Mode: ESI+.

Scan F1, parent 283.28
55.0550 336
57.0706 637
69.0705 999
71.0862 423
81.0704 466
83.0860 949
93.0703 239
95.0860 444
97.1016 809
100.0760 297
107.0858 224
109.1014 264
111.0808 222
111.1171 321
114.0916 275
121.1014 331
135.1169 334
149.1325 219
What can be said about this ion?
By mass alone: 83.0860 C6H11+, 81.0704 C6H9+, 71.0862 C5H11+, 69.0705 C5H9+. Eluted at 7.6 min.

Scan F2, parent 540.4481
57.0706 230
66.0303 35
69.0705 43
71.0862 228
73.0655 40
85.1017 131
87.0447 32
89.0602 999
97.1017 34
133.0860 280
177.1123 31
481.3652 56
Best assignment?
By mass alone: 133.0860 C6H13O3+, 89.0602 C4H9O2+, 85.1017 C6H13+, 71.0862 C5H11+. Eluted at 7.5 min.

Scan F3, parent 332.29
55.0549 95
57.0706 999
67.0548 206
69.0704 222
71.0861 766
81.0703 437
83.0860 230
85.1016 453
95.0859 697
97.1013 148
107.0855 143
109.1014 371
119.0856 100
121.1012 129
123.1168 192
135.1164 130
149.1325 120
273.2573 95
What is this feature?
By mass alone: 123.1168 C9H15+, 119.0856 C9H11+, 109.1014 C8H13+, 107.0855 C8H11+, 97.1013 C7H13+, 95.0859 C7H11+, 85.1016 C6H13+, 83.0860 C6H11+, 81.0703 C6H9+, 71.0861 C5H11+, 69.0704 C5H9+, 67.0548 C5H7+, 55.0549 C4H7+. Eluted at 7.4 min.

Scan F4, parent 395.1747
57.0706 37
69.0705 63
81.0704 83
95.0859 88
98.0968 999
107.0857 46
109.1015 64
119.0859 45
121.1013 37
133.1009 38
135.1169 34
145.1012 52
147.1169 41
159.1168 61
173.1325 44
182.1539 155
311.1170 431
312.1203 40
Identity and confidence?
By mass alone: 159.1168 C12H15+, 145.1012 C11H13+, 109.1015 C8H13+, 98.0968 C6H12N+, 95.0859 C7H11+, 81.0704 C6H9+, 69.0705 C5H9+. Eluted at 7.6 min.

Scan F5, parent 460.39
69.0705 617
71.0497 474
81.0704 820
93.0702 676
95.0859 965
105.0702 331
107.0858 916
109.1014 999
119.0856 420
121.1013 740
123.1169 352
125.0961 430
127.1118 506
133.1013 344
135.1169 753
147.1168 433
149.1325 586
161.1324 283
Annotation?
By mass alone: 161.1324 C12H17+, 149.1325 C11H17+, 147.1168 C11H15+, 135.1169 C10H15+, 133.1013 C10H13+, 127.1118 C8H15O+, 125.0961 C8H13O+, 123.1169 C9H15+, 119.0856 C9H11+, 109.1014 C8H13+, 107.0858 C8H11+, 105.0702 C8H9+, 95.0859 C7H11+, 93.0702 C7H9+, 81.0704 C6H9+, 71.0497 C4H7O+, 69.0705 C5H9+. Eluted at 7.5 min.

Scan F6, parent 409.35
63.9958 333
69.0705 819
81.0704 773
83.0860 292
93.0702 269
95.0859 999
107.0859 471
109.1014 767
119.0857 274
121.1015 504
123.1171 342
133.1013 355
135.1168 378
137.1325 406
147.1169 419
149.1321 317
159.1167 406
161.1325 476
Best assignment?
By mass alone: 161.1325 C12H17+, 159.1167 C12H15+, 147.1169 C11H15+, 137.1325 C10H17+, 135.1168 C10H15+, 133.1013 C10H13+, 123.1171 C9H15+, 119.0857 C9H11+, 109.1014 C8H13+, 107.0859 C8H11+, 95.0859 C7H11+, 93.0702 C7H9+, 83.0860 C6H11+, 81.0704 C6H9+, 69.0705 C5H9+. Eluted at 7.7 min.

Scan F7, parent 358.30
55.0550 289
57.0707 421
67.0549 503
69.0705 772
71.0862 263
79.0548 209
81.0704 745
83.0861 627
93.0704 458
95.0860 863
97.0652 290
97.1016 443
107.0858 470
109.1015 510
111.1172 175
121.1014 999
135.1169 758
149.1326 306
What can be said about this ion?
By mass alone: 149.1326 C11H17+, 135.1169 C10H15+, 111.1172 C8H15+, 109.1015 C8H13+, 107.0858 C8H11+, 97.1016 C7H13+, 97.0652 C6H9O+, 95.0860 C7H11+, 93.0704 C7H9+, 83.0861 C6H11+, 81.0704 C6H9+, 79.0548 C6H7+, 71.0862 C5H11+, 69.0705 C5H9+, 67.0549 C5H7+. Eluted at 7.5 min.

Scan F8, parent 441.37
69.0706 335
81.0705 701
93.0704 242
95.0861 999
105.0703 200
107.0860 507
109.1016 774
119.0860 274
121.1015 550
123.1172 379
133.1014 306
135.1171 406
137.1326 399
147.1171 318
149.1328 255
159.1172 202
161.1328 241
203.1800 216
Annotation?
By mass alone: 161.1328 C12H17+, 159.1172 C12H15+, 149.1328 C11H17+, 147.1171 C11H15+, 137.1326 C10H17+, 135.1171 C10H15+, 133.1014 C10H13+, 123.1172 C9H15+, 119.0860 C9H11+, 109.1016 C8H13+, 107.0860 C8H11+, 105.0703 C8H9+, 95.0861 C7H11+, 93.0704 C7H9+, 81.0705 C6H9+. Eluted at 7.4 min.

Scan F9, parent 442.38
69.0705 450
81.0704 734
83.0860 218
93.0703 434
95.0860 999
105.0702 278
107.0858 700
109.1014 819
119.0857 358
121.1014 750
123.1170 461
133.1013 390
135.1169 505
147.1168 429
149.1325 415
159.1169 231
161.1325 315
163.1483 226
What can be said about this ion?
By mass alone: 163.1483 C12H19+, 161.1325 C12H17+, 159.1169 C12H15+, 149.1325 C11H17+, 147.1168 C11H15+, 135.1169 C10H15+, 133.1013 C10H13+, 123.1170 C9H15+, 119.0857 C9H11+, 109.1014 C8H13+, 107.0858 C8H11+, 105.0702 C8H9+, 95.0860 C7H11+, 93.0703 C7H9+, 83.0860 C6H11+, 81.0704 C6H9+, 69.0705 C5H9+. Eluted at 7.5 min.

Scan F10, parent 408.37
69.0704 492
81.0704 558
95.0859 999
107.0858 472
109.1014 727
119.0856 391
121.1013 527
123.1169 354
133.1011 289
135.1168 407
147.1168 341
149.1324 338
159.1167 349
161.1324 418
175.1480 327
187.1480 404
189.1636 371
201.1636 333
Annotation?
Ion formula C30H47+; adduct and structure open. What was isolated is the M+1 isotope of that ion. Estimated probability 0.92. Eluted at 7.6 min.

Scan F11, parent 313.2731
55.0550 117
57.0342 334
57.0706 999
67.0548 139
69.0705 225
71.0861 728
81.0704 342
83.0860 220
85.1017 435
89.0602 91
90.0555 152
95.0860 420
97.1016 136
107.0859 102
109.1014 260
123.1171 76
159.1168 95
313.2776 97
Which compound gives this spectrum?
By mass alone: 123.1171 C9H15+, 109.1014 C8H13+, 107.0859 C8H11+, 97.1016 C7H13+, 95.0860 C7H11+, 90.0555 C3H8NO2+, 89.0602 C4H9O2+, 85.1017 C6H13+, 83.0860 C6H11+, 81.0704 C6H9+, 71.0861 C5H11+, 69.0705 C5H9+, 67.0548 C5H7+. Eluted at 7.5 min.

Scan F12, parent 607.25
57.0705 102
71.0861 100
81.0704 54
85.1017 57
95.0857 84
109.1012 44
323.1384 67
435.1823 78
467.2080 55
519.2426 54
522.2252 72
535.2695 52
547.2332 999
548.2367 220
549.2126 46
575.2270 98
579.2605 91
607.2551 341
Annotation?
By mass alone: 95.0857 C7H11+, 85.1017 C6H13+, 81.0704 C6H9+, 71.0861 C5H11+. Eluted at 7.5 min.

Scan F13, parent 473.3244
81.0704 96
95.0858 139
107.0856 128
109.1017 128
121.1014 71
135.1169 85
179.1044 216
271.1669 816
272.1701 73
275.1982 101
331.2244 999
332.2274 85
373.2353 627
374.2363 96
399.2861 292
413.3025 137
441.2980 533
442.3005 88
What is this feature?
By mass alone: 135.1169 C10H15+, 109.1017 C8H13+, 107.0856 C8H11+, 95.0858 C7H11+, 81.0704 C6H9+. Eluted at 7.5 min.

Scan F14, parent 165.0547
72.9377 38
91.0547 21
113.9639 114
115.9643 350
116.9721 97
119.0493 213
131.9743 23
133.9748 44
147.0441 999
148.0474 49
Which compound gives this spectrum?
Not annotated. Eluted at 7.4 min.

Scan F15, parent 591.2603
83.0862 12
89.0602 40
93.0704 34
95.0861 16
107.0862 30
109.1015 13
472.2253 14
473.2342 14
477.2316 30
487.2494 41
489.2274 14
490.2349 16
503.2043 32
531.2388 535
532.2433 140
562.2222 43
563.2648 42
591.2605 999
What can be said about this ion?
By mass alone: 107.0862 C8H11+, 93.0704 C7H9+, 89.0602 C4H9O2+. Eluted at 7.6 min.

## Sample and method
Source: Euphorbiaceae
Instrument: Q-Exactive Plus
Preparation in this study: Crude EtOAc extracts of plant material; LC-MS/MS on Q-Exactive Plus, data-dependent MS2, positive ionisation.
Method: Q-Exactive Plus, ddMS2, positive mode
Extract: ethyl acetate
Setting: New Caledonia
Material: plant crude extract
Project: New Caledonian Euphorbiaceae part2
MassIVE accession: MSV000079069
